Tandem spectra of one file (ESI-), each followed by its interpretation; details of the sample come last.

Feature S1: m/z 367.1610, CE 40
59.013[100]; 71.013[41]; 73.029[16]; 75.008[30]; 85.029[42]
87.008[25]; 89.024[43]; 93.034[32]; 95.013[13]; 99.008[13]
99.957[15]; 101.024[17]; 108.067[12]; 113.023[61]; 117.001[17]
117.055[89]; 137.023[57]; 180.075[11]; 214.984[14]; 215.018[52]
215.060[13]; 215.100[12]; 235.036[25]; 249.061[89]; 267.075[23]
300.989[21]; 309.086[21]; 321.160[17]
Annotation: Tentative composition C15H27O10-. The spectrum may be mixed. Retention time: 294 s.
Peak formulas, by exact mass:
- 137.023 = C7H5O3-
- 117.055 = C5H9O3-
- 113.023 = C5H5O3-
- 101.024 = C4H5O3-
- 99.008 = C4H3O3-
- 95.013 = C5H3O2-
- 93.034 = C6H5O-
- 89.024 = C3H5O3-
- 87.008 = C3H3O3-
- 85.029 = C4H5O2-
- 75.008 = C2H3O3-
- 73.029 = C3H5O2-
- 71.013 = C3H3O2-
- 59.013 = C2H3O2-

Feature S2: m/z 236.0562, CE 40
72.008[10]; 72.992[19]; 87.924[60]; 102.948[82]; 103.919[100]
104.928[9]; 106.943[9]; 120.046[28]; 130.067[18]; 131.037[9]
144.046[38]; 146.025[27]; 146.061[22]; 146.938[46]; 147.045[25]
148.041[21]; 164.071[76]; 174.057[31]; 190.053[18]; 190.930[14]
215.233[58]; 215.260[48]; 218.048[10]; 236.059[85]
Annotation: No confident match or formula. The spectrum may be mixed. Retention time: 297 s.

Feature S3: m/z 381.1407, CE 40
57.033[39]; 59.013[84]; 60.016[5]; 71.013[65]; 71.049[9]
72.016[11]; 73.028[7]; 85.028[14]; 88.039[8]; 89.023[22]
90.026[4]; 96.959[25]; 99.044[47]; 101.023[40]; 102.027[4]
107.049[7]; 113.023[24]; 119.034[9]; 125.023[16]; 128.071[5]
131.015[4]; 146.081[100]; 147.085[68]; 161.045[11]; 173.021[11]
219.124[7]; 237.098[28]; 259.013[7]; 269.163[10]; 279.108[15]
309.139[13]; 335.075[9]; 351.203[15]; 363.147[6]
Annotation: Composition C15H25O11-; not identified further. The spectrum may be mixed. Retention time: 304 s.
Peak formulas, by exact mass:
- 279.108 = C11H19O8-
- 161.045 = C6H9O5-
- 125.023 = C6H5O3-
- 119.034 = C4H7O4-
- 113.023 = C5H5O3-
- 107.049 = C7H7O-
- 101.023 = C4H5O3-
- 99.044 = C5H7O2-
- 89.023 = C3H5O3-
- 85.028 = C4H5O2-
- 73.028 = C3H5O2-
- 71.049 = C4H7O-
- 71.013 = C3H3O2-
- 59.013 = C2H3O2-
- 57.033 = C3H5O-

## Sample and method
Organism: Triticum aestivum
Mass spectrometer: Thermo Q Exactive HF-X Orbitrap
Sample: extract: 80% methanol; method: negative polarity, C18; material: grain; strain: Zhoumai 22; chromatography: Reversed phase; Thermo Hypersil GOLD C18 (100 x 2.1mm, 1.9um); cultivar: ZM22
Title: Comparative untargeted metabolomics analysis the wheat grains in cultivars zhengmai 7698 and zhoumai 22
